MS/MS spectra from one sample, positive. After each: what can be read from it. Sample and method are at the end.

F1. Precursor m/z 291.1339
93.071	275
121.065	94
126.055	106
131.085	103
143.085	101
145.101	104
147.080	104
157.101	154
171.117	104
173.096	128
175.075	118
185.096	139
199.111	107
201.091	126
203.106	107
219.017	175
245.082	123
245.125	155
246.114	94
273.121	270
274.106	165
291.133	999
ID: Likely formula C15H18N2O4 ([M+H]+, ion C15H19N2O4+). Observed at 2.7 min.
Fragment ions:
291.133 precursor
246.114 C14H16NO3+ (CH3NO lost)
245.082 C14H13O4+ (CH6N2 lost)
201.091 C13H13O2+ (C2H6N2O2 lost)
185.096 C13H13O+ (C2H6N2O3 lost)
175.075 C11H11O2+ (C4H8N2O2 lost)
173.096 C12H13O+ (C3H6N2O3 lost)
171.117 C13H15+ (C2H4N2O4 lost)
157.101 C12H13+ (C3H6N2O4 lost)
147.080 C10H11O+ (C5H8N2O3 lost)
145.101 C11H13+ (C4H6N2O4 lost)
143.085 C11H11+ (C4H8N2O4 lost)
131.085 C10H11+ (C5H8N2O4 lost)
126.055 C6H8NO2+ (C9H11NO2 lost)
121.065 C8H9O+ (C7H10N2O3 lost)
93.071 C7H9+ (C8H10N2O4 lost)

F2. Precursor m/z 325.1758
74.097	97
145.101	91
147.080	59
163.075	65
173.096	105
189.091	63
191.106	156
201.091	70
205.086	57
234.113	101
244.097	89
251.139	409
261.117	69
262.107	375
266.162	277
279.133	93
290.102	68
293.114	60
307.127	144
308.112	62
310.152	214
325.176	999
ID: Likely calcium adduct ion: CaC10H29N4O5+. Observed at 2.5 min.

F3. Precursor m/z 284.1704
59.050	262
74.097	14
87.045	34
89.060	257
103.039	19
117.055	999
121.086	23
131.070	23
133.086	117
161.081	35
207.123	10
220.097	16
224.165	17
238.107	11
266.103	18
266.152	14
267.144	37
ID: Tentatively COC(=O)COCCOCCOCCOCCO (C11H22O7, [M+NH4]+). Likely class: Carboxylic acids and derivatives. Observed at 2.6 min.
Fragment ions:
133.086 C6H13O3+ (C5H13NO4 lost)
117.055 C5H9O3+ (C6H17NO4 lost)
89.060 C4H9O2+ (C7H17NO5 lost)
59.050 C3H7O+
Structure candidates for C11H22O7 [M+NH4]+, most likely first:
0.68 COC(=O)COCCOCCOCCOCCO
0.32 not listed

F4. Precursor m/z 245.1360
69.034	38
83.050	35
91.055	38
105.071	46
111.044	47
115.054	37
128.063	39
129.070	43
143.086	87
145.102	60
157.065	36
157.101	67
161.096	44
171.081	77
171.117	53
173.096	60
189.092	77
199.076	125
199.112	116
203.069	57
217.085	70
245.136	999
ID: Ion formula C10H22NaO5+; adduct and structure open. Another ion of the same compound would help confirm this. Observed at 2.5 min.

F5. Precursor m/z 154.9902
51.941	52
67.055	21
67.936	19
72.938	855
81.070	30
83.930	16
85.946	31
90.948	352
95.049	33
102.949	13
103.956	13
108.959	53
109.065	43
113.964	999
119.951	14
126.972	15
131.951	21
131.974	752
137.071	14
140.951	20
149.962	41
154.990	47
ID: Likely inorganic or metal-containing ion. Observed at 2.7 min.

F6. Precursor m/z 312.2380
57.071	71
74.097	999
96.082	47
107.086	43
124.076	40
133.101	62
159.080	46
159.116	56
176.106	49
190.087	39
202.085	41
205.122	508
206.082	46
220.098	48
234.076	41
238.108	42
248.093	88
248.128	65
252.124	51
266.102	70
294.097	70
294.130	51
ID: Low-mass fragments fit 74.097 C4H12N+. Observed at 2.5 min.

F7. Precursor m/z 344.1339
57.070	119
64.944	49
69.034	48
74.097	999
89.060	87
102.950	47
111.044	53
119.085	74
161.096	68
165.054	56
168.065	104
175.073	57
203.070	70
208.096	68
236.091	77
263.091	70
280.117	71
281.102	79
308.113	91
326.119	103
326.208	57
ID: Tentative composition C15H22NO8+. Observed at 2.4 min.
Fragment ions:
308.113 C15H18NO6+ (2 H2O lost)
281.102 C14H17O6+ (CH5NO2 lost)
208.096 C11H14NO3+ (C4H8O5 lost)
168.065 C8H10NO3+ (C7H12O5 lost)
165.054 C9H9O3+ (C6H13NO5 lost)
161.096 C11H13O+ (C4H9NO7 lost)
119.085 C9H11+
111.044 C6H7O2+
89.060 C4H9O2+
74.097 C4H12N+
69.034 C4H5O+
57.070 C4H9+

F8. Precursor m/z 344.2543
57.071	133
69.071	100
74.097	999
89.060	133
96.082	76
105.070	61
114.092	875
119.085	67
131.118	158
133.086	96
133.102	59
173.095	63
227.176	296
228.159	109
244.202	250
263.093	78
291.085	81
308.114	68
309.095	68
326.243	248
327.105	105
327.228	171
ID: Likely formula C17H33N3O4 ([M+H]+, ion C17H34N3O4+). Observed at 2.7 min.
Fragment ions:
327.228 C17H31N2O4+ (NH3 lost)
244.202 C12H26N3O2+ (C5H8O2 lost)
228.159 C12H22NO3+ (C5H12N2O lost)
227.176 C12H23N2O2+ (C5H11NO2 lost)
133.102 C10H13+
131.118 C6H15N2O+
119.085 C9H11+
114.092 C6H12NO+
105.070 C8H9+
96.082 C6H10N+
74.097 C4H12N+
69.071 C5H9+
57.071 C4H9+

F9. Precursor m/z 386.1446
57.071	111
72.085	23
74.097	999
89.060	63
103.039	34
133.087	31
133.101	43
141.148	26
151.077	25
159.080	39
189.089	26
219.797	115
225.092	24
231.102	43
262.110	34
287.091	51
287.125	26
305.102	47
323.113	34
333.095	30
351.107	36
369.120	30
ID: Tentative composition C17H24NO9+. This scan alone may not settle the call. Observed at 2.7 min.
Fragment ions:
305.102 C16H17O6+ (CH7NO3 lost)
287.091 C16H15O5+ (CH9NO4 lost)
231.102 C14H15O3+ (C3H9NO6 lost)
133.101 C10H13+
89.060 C4H9O2+
57.071 C4H9+

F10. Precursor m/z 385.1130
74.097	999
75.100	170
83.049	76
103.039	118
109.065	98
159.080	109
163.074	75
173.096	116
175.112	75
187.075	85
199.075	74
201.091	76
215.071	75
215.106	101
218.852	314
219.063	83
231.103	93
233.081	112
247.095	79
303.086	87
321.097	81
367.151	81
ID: Tentative composition C17H21O10+. Much of the strong signal is not assigned to this ion. Observed at 2.5 min.

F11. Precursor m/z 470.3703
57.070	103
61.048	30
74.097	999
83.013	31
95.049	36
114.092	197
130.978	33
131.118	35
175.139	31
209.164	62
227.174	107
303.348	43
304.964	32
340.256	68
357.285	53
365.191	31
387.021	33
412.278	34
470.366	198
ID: Likely formula C24H47N5O4 ([M+H]+, ion C24H48N5O4+). Likely class: Carboxylic acids and derivatives. This scan alone may not settle the call. Observed at 2.5 min.
Fragment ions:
470.366 precursor
114.092 C6H12NO+
74.097 C4H12N+
57.070 C4H9+

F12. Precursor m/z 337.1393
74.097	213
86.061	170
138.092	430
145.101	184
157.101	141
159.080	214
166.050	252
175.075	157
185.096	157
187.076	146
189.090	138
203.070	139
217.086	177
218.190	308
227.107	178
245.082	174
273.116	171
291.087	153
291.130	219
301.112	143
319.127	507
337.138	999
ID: Low-mass fragments fit 159.080 C11H11O+, 157.101 C12H13+, 145.101 C11H13+, 138.092 C8H12NO+, 86.061 C4H8NO+, 74.097 C4H12N+. Observed at 2.5 min.

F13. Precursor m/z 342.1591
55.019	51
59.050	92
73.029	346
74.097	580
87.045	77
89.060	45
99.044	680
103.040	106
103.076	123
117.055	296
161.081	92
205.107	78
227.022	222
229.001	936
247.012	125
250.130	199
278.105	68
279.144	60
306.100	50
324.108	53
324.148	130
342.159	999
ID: Low-mass fragments fit 161.081 C7H13O4+, 117.055 C5H9O3+, 103.076 C5H11O2+, 103.040 C4H7O3+, 99.044 C5H7O2+, 87.045 C4H7O2+, 74.097 C4H12N+, 73.029 C3H5O2+. Observed at 2.7 min.

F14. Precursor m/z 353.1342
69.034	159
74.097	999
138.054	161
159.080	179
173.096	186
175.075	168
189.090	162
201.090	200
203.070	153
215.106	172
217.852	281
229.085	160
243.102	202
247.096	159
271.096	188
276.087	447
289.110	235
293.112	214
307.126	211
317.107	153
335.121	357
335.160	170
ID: Tentative composition C16H21N2O7+. Another ion of the same compound would help confirm this. Observed at 2.5 min.
Fragment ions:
276.087 C14H14NO5+ (C2H7NO2 lost)
247.096 C14H15O4+ (C2H6N2O3 lost)
243.102 C15H15O3+ (CH6N2O4 lost)
203.070 C12H11O3+ (C4H10N2O4 lost)
175.075 C11H11O2+ (C5H10N2O5 lost)
173.096 C12H13O+ (C4H8N2O6 lost)
159.080 C11H11O+ (C5H10N2O6 lost)
138.054 C7H8NO2+
74.097 C4H12N+
69.034 C4H5O+

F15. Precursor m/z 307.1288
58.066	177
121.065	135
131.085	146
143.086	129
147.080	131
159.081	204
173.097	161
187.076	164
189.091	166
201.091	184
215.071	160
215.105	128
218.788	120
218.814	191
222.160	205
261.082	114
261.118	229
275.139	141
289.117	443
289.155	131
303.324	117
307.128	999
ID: Low-mass fragments fit 147.080 C10H11O+, 143.086 C11H11+, 131.085 C10H11+, 121.065 C8H9O+. Observed at 2.4 min.

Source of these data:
Source given for the study: environmental samples
Instrument: Q Exactive
Method: LC-MS/MS positive mode, Q Exactive
Material: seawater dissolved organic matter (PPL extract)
Setting: shipboard incubation experiment
Data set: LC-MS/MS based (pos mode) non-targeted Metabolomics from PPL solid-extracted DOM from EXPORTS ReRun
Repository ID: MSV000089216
